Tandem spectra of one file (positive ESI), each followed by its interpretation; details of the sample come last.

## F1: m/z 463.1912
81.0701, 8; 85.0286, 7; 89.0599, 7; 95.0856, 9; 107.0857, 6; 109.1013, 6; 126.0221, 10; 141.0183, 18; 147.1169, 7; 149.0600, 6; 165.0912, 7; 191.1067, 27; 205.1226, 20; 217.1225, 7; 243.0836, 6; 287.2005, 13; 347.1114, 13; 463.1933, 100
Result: Tentative composition C22H32NaO9+. This scan alone may not settle the call. Retention time: 205 s.
Annotated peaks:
81.0701 C6H9+
85.0286 C4H5O2+
89.0599 C4H9O2+
95.0856 C7H11+
107.0857 C8H11+
109.1013 C8H13+
141.0183 C6H5O4+
147.1169 C11H15+
149.0600 C9H9O2+
165.0912 C10H13O2+
191.1067 C12H15O2+
205.1226 C13H17O2+
217.1225 C14H17O2+
243.0836 C9H16NaO6+
287.2005 C19H27O2+
347.1114 C16H20NaO7+
463.1933 precursor

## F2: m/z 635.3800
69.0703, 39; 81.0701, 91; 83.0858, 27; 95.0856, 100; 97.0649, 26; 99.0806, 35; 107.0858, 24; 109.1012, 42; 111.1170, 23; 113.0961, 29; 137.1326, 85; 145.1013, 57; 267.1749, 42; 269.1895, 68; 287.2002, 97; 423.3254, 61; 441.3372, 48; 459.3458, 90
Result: Tentative composition C35H55O10+. Retention time: 205 s.
Annotated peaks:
69.0703 C5H9+
81.0701 C6H9+
83.0858 C6H11+
95.0856 C7H11+
97.0649 C6H9O+
99.0806 C6H11O+
107.0858 C8H11+
109.1012 C8H13+
111.1170 C8H15+
113.0961 C7H13O+
137.1326 C10H17+
145.1013 C11H13+
267.1749 C19H23O+
269.1895 C19H25O+
287.2002 C19H27O2+
423.3254 C29H43O2+
441.3372 C29H45O3+
459.3458 C29H47O4+

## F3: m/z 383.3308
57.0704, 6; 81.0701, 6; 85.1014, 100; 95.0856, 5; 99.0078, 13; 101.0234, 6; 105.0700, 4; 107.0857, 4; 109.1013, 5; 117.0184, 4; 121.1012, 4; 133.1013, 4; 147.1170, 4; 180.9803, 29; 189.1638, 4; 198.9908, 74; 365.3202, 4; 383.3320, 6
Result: The ion is C27H43O+. Much of the strong signal is not assigned to this ion. Retention time: 206 s.

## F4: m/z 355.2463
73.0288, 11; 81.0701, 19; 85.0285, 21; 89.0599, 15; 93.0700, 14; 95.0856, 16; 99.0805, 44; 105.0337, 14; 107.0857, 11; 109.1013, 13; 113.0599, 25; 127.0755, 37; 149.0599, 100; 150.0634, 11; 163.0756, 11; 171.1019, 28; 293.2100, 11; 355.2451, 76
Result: Fragments with one fitting formula: 109.1013 C8H13+, 107.0857 C8H11+, 95.0856 C7H11+, 93.0700 C7H9+, 89.0599 C4H9O2+, 85.0285 C4H5O2+, 81.0701 C6H9+, 73.0288 C3H5O2+. Tentative formulas, best first: C20H35O5+ 0.37. Retention time: 206 s.

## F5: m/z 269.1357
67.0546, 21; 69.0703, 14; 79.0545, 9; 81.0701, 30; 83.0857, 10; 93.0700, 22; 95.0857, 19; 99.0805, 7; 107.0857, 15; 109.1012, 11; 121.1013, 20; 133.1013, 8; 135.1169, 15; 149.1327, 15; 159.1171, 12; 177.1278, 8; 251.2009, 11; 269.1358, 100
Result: Tentative composition C12H22NaO5+. The call may need more than this one scan. Retention time: 207 s.
Annotated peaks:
67.0546 C5H7+
69.0703 C5H9+
79.0545 C6H7+
81.0701 C6H9+
83.0857 C6H11+
93.0700 C7H9+
95.0857 C7H11+
99.0805 C6H11O+
107.0857 C8H11+
109.1012 C8H13+
121.1013 C9H13+
135.1169 C10H15+
149.1327 C11H17+
177.1278 C12H17O+
269.1358 precursor

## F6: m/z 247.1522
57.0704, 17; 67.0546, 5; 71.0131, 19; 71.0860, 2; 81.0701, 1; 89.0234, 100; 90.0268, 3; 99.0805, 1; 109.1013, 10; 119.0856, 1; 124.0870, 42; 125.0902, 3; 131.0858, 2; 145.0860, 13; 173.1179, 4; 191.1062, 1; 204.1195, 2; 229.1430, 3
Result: C12H23O5+; most likely C12H22O5 as [M+H]+. No structure assigned. This scan alone may not settle the call. Retention time: 208 s.
Annotated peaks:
57.0704 C4H9+
67.0546 C5H7+
71.0131 C3H3O2+
89.0234 C3H5O3+
109.1013 C8H13+
145.0860 C7H13O3+
Candidates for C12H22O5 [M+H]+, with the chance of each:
dibutyl (s)-malate, CCCCOC(=O)CC(O)C(=O)OCCCC (47%)
other (53%)

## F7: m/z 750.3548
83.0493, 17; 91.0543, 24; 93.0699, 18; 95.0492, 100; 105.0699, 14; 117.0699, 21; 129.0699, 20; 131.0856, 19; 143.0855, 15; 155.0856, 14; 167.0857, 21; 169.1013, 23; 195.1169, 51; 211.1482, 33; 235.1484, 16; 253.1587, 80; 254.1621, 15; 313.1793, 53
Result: C34H56NO17+; most likely C34H52O17 as [M+NH4]+. No structure assigned. Retention time: 208 s.
Annotated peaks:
83.0493 C5H7O+
91.0543 C7H7+
93.0699 C7H9+
95.0492 C6H7O+
105.0699 C8H9+
117.0699 C9H9+
129.0699 C10H9+
131.0856 C10H11+
143.0855 C11H11+
155.0856 C12H11+
167.0857 C13H11+
169.1013 C13H13+
195.1169 C15H15+
211.1482 C16H19+
235.1484 C18H19+
253.1587 C18H21O+
313.1793 C20H25O3+

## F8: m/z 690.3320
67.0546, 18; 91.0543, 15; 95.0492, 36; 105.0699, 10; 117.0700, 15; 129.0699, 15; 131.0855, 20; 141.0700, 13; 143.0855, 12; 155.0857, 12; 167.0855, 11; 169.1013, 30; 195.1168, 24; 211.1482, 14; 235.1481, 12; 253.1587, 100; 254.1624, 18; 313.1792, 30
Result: C32H52NO15+; most likely C32H48O15 as [M+NH4]+. No structure assigned. Retention time: 208 s.
Annotated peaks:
67.0546 C5H7+
91.0543 C7H7+
95.0492 C6H7O+
105.0699 C8H9+
117.0700 C9H9+
129.0699 C10H9+
131.0855 C10H11+
141.0700 C11H9+
143.0855 C11H11+
155.0857 C12H11+
167.0855 C13H11+
169.1013 C13H13+
195.1168 C15H15+
211.1482 C16H19+
235.1481 C18H19+
253.1587 C18H21O+
313.1792 C20H25O3+

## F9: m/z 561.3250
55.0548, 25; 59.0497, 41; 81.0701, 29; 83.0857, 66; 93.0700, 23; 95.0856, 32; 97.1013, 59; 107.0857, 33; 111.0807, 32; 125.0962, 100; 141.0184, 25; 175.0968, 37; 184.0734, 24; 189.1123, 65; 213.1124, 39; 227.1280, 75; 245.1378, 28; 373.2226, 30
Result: Tentative composition C28H49O11+. Retention time: 209 s.
Annotated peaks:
55.0548 C4H7+
59.0497 C3H7O+
81.0701 C6H9+
83.0857 C6H11+
93.0700 C7H9+
95.0856 C7H11+
97.1013 C7H13+
107.0857 C8H11+
111.0807 C7H11O+
125.0962 C8H13O+
141.0184 C6H5O4+
175.0968 C8H15O4+
184.0734 C9H12O4+•
189.1123 C9H17O4+
213.1124 C11H17O4+
227.1280 C12H19O4+
245.1378 C12H21O5+
373.2226 C19H33O7+

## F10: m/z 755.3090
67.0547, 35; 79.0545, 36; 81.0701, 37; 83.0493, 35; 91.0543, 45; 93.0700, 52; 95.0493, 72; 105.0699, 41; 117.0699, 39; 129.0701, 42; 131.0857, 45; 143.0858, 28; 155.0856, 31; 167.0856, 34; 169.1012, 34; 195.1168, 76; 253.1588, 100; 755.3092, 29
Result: Tentative composition C34H52NaO17+. This ion alone may not settle the call. Retention time: 209 s.
Annotated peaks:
67.0547 C5H7+
79.0545 C6H7+
81.0701 C6H9+
83.0493 C5H7O+
91.0543 C7H7+
93.0700 C7H9+
95.0493 C6H7O+
105.0699 C8H9+
117.0699 C9H9+
129.0701 C10H9+
131.0857 C10H11+
143.0858 C11H11+
155.0856 C12H11+
167.0856 C13H11+
169.1012 C13H13+
195.1168 C15H15+
253.1588 C18H21O+
755.3092 precursor

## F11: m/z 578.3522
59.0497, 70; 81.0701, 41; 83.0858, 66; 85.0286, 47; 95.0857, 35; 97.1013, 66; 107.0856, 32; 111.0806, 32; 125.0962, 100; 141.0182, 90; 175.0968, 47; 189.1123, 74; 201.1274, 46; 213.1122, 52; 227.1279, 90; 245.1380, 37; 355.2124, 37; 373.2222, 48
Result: Tentative composition C28H52NO11+. Retention time: 209 s.
Annotated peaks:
59.0497 C3H7O+
81.0701 C6H9+
83.0858 C6H11+
85.0286 C4H5O2+
95.0857 C7H11+
97.1013 C7H13+
107.0856 C8H11+
111.0806 C7H11O+
125.0962 C8H13O+
141.0182 C6H5O4+
175.0968 C8H15O4+
189.1123 C9H17O4+
201.1274 C14H17O+
213.1122 C11H17O4+
227.1279 C12H19O4+
245.1380 C12H21O5+
355.2124 C19H31O6+
373.2222 C19H33O7+

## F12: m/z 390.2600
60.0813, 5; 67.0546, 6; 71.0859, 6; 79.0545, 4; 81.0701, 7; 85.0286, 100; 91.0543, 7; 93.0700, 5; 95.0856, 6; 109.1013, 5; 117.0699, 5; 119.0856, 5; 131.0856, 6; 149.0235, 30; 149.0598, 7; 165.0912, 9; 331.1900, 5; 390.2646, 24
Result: Fragments with one fitting formula: 131.0856 C10H11+, 119.0856 C9H11+, 95.0856 C7H11+, 93.0700 C7H9+, 91.0543 C7H7+, 85.0286 C4H5O2+, 81.0701 C6H9+, 71.0859 C5H11+, 67.0546 C5H7+, 60.0813 C3H10N+. Commonly read as 85.0286 (the acylcarnitine marker), though other structures fit. Retention time: 210 s.

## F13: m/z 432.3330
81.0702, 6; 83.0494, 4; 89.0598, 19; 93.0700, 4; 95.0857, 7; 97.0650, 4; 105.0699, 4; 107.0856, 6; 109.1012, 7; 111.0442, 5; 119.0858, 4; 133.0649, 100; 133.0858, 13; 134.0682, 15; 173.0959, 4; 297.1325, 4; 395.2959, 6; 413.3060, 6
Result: Tentative composition C23H46NO6+. The call may need more than this one scan. Retention time: 210 s.
Annotated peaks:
81.0702 C6H9+
83.0494 C5H7O+
93.0700 C7H9+
95.0857 C7H11+
97.0650 C6H9O+
107.0856 C8H11+
109.1012 C8H13+
111.0442 C6H7O2+
133.0649 C9H9O+

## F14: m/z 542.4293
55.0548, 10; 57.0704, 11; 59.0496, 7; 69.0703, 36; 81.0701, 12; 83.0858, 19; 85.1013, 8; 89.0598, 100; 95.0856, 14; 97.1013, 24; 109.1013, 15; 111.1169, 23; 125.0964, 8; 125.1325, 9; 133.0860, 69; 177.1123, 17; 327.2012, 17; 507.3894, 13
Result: C27H60NO9+; most likely C27H56O9 as [M+NH4]+. No structure assigned. Likely class: Organooxygen compounds. Retention time: 210 s.
Annotated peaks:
55.0548 C4H7+
57.0704 C4H9+
59.0496 C3H7O+
69.0703 C5H9+
81.0701 C6H9+
83.0858 C6H11+
85.1013 C6H13+
89.0598 C4H9O2+
95.0856 C7H11+
97.1013 C7H13+
109.1013 C8H13+
111.1169 C8H15+
125.0964 C8H13O+
125.1325 C9H17+
177.1123 C8H17O4+
327.2012 C14H31O8+
507.3894 C27H55O8+
Candidates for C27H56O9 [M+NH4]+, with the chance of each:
CCCCCCCCCCCC(O)COCCOCCOCCOCCOCCOCCOCCO (in silico) (9%)
CCCCCCCCCCCCOCOCCOCCOCCOCCOCCOCCOCCO (5%)
other (86%)

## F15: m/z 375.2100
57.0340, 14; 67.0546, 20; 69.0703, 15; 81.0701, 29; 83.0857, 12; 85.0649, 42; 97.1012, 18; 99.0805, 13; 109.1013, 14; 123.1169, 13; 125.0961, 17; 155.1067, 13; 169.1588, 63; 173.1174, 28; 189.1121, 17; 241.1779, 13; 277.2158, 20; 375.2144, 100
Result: Fragments with one fitting formula: 123.1169 C9H15+, 109.1013 C8H13+, 97.1012 C7H13+, 83.0857 C6H11+, 81.0701 C6H9+, 69.0703 C5H9+, 67.0546 C5H7+, 57.0340 C3H5O+. Retention time: 210 s.

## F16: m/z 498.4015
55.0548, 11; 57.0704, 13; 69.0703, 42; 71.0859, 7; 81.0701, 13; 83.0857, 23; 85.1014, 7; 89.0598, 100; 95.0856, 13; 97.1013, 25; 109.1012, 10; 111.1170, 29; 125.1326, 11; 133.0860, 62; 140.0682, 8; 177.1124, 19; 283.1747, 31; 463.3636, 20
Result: Tentatively CCCCCCCCCCCOCCOCCOCCOCCOCCOCCOCCO or a related isomer (C25H52O8, [M+NH4]+). Retention time: 210 s.
Annotated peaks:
55.0548 C4H7+
57.0704 C4H9+
69.0703 C5H9+
71.0859 C5H11+
81.0701 C6H9+
83.0857 C6H11+
85.1014 C6H13+
89.0598 C4H9O2+
95.0856 C7H11+
97.1013 C7H13+
109.1012 C8H13+
111.1170 C8H15+
125.1326 C9H17+
177.1124 C8H17O4+
283.1747 C12H27O7+
463.3636 C25H51O7+
Candidates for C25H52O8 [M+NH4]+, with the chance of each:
CCCCCCCCCCCC(O)COCCOCCOCCOCCOCCOCCO (in silico) (10%)
CCCCCCCCCCCOCCOCCOCCOCCOCCOCCOCCO (4%)
other (86%)

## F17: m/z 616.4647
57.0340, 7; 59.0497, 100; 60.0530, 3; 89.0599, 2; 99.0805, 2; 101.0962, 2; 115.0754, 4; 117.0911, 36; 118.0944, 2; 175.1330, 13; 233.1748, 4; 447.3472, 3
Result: Likely PPG (10), CC(O)COC(C)COC(C)COC(C)COC(C)COC(C)COC(C)COC(C)COC(C)COC(C)CO (C30H62O11, [M+NH4]+). Likely class: Organooxygen compounds. Retention time: 211 s.
Annotated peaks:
57.0340 C3H5O+
59.0497 C3H7O+
115.0754 C6H11O2+
117.0911 C6H13O2+
175.1330 C9H19O3+
233.1748 C12H25O4+
Candidates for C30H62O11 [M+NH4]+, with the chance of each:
PPG (10), CC(O)COC(C)COC(C)COC(C)COC(C)COC(C)COC(C)COC(C)COC(C)COC(C)CO (81%)
CC(O)COC(C)COC(C)COC(C)COC(C)COCC(C)OCC(C)OCC(C)OCC(C)OCC(C)O (6%)
other (13%)

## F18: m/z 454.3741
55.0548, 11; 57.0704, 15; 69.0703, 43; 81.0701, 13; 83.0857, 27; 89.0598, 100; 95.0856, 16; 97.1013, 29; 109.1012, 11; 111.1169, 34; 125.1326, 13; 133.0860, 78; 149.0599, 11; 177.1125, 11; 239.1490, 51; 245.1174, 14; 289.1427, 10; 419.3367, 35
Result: C23H52NO7+; most likely C23H48O7 as [M+NH4]+. No structure assigned. Retention time: 211 s.
Annotated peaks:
55.0548 C4H7+
57.0704 C4H9+
69.0703 C5H9+
81.0701 C6H9+
83.0857 C6H11+
89.0598 C4H9O2+
95.0856 C7H11+
97.1013 C7H13+
109.1012 C8H13+
111.1169 C8H15+
125.1326 C9H17+
149.0599 C9H9O2+
177.1125 C8H17O4+
239.1490 C10H23O6+
419.3367 C23H47O6+

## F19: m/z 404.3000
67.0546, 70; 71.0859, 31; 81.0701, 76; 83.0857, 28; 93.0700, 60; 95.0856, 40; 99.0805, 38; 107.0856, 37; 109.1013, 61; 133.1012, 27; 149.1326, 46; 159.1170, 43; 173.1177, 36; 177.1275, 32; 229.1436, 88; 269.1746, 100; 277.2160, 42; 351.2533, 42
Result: C21H42NO6+; most likely C21H38O6 as [M+NH4]+. No structure assigned. Retention time: 211 s.
Annotated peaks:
67.0546 C5H7+
71.0859 C5H11+
81.0701 C6H9+
83.0857 C6H11+
93.0700 C7H9+
95.0856 C7H11+
99.0805 C6H11O+
107.0856 C8H11+
109.1013 C8H13+
149.1326 C11H17+
159.1170 C12H15+
173.1177 C9H17O3+
177.1275 C12H17O+
229.1436 C12H21O4+
277.2160 C18H29O2+
351.2533 C21H35O4+

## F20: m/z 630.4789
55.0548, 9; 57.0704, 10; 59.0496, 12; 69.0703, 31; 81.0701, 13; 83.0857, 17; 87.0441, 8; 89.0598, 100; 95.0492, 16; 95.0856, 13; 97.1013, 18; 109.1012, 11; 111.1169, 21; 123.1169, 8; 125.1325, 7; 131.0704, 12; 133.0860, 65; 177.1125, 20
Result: Tentatively CCCCCCCCCCCOCCOCCOCCOCCOCCOCCOCCOCCOCCOCCO or a related isomer (C31H64O11, [M+NH4]+). Retention time: 212 s.
Annotated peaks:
55.0548 C4H7+
57.0704 C4H9+
59.0496 C3H7O+
69.0703 C5H9+
81.0701 C6H9+
83.0857 C6H11+
87.0441 C4H7O2+
89.0598 C4H9O2+
95.0492 C6H7O+
95.0856 C7H11+
97.1013 C7H13+
109.1012 C8H13+
111.1169 C8H15+
123.1169 C9H15+
125.1325 C9H17+
131.0704 C6H11O3+
177.1125 C8H17O4+
Candidates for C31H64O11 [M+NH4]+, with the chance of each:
CCCCCCCCCCCC(O)COCCOCCOCCOCCOCCOCCOCCOCCOCCO (in silico) (7%)
CCCCCCCCCCCOCCOCCOCCOCCOCCOCCOCCOCCOCCOCCO (3%)
other (90%)

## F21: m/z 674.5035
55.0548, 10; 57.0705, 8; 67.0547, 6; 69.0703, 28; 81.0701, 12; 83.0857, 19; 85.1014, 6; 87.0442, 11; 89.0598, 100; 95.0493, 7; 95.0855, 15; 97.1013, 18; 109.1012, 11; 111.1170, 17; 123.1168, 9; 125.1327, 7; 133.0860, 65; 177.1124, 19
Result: Tentatively CCCCCCCCCCCOCCOCCOCCOCCOCCOCCOCCOCCOCCOCCOCCO or a related isomer (C33H68O12, [M+NH4]+). Retention time: 212 s.
Annotated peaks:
55.0548 C4H7+
57.0705 C4H9+
67.0547 C5H7+
69.0703 C5H9+
81.0701 C6H9+
83.0857 C6H11+
85.1014 C6H13+
87.0442 C4H7O2+
89.0598 C4H9O2+
95.0493 C6H7O+
95.0855 C7H11+
97.1013 C7H13+
109.1012 C8H13+
111.1170 C8H15+
123.1168 C9H15+
125.1327 C9H17+
177.1124 C8H17O4+

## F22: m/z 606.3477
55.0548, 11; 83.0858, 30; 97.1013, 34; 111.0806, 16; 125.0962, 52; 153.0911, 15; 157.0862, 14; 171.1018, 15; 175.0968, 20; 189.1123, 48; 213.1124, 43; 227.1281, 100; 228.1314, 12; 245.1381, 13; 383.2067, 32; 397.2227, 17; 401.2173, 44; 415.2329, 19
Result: Tentative composition C29H52NO12+. Retention time: 212 s.
Annotated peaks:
55.0548 C4H7+
83.0858 C6H11+
97.1013 C7H13+
111.0806 C7H11O+
125.0962 C8H13O+
153.0911 C9H13O2+
157.0862 C8H13O3+
171.1018 C9H15O3+
175.0968 C8H15O4+
189.1123 C9H17O4+
213.1124 C11H17O4+
227.1281 C12H19O4+
245.1381 C12H21O5+
383.2067 C20H31O7+
397.2227 C21H33O7+
401.2173 C20H33O8+
415.2329 C21H35O8+

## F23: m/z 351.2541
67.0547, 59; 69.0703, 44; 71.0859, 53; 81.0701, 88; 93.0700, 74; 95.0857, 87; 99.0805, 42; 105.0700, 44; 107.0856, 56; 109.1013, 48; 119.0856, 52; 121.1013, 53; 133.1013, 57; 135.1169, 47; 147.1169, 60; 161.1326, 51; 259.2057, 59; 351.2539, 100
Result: Tentatively the lipid MG 18:3;O (C21H36O5, [M+H-H2O]+). Retention time: 213 s.
Annotated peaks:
67.0547 C5H7+
69.0703 C5H9+
71.0859 C5H11+
81.0701 C6H9+
93.0700 C7H9+
95.0857 C7H11+
99.0805 C6H11O+
105.0700 C8H9+
107.0856 C8H11+
109.1013 C8H13+
119.0856 C9H11+
121.1013 C9H13+
135.1169 C10H15+
147.1169 C11H15+
161.1326 C12H17+
259.2057 C18H27O+
351.2539 precursor

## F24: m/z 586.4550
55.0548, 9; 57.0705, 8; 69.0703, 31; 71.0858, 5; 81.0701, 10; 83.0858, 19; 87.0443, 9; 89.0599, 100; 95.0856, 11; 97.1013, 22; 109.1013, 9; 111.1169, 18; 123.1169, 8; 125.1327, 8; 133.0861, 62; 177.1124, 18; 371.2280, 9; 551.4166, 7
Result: Tentatively CCCCCCCCCCCOCCOCCOCCOCCOCCOCCOCCOCCOCCO or a related isomer (C29H60O10, [M+NH4]+). Retention time: 213 s.
Annotated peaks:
55.0548 C4H7+
57.0705 C4H9+
69.0703 C5H9+
71.0858 C5H11+
81.0701 C6H9+
83.0858 C6H11+
87.0443 C4H7O2+
89.0599 C4H9O2+
95.0856 C7H11+
97.1013 C7H13+
109.1013 C8H13+
111.1169 C8H15+
123.1169 C9H15+
125.1327 C9H17+
177.1124 C8H17O4+
371.2280 C16H35O9+
551.4166 C29H59O9+
Candidates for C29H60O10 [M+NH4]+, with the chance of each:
CCCCCCCCCCCC(O)COCCOCCOCCOCCOCCOCCOCCOCCO (in silico) (11%)
CCCCCCCCCCCOCCOCCOCCOCCOCCOCCOCCOCCOCCO (5%)
other (84%)

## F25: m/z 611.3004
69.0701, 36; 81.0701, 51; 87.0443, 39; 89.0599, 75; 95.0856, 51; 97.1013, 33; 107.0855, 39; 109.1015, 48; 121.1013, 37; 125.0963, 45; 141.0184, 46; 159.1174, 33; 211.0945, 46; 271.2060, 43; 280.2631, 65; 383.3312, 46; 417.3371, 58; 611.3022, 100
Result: Tentative composition C38H43O7+. This scan alone may not settle the call. Retention time: 213 s.
Annotated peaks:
69.0701 C5H9+
81.0701 C6H9+
87.0443 C4H7O2+
95.0856 C7H11+
97.1013 C7H13+
107.0855 C8H11+
109.1015 C8H13+
121.1013 C9H13+
125.0963 C8H13O+
141.0184 C6H5O4+
159.1174 C12H15+
271.2060 C19H27O+
611.3022 precursor
Candidates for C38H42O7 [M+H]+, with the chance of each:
Blepharocalyxin C, Oc1ccc(C=CC(CC(O)CCc2ccc(O)cc2)C2C(O)CC(CCc3ccc(O)cc3)OC2c2ccc(O)cc2)cc1 (8%)
Oc1ccc(C=CC(C(O)CCCc2ccc(O)cc2)C2C(O)CC(CCc3ccc(O)cc3)OC2c2ccc(O)cc2)cc1 (3%)
other (89%)

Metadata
Organism or sample type: Homo sapiens
Mass spectrometer: Q Exactive
Sample metadata: time: day 6; material: feces; extract: ethanol-water (9:1); method: C18 reverse phase, positive ESI, Q Exactive
MassIVE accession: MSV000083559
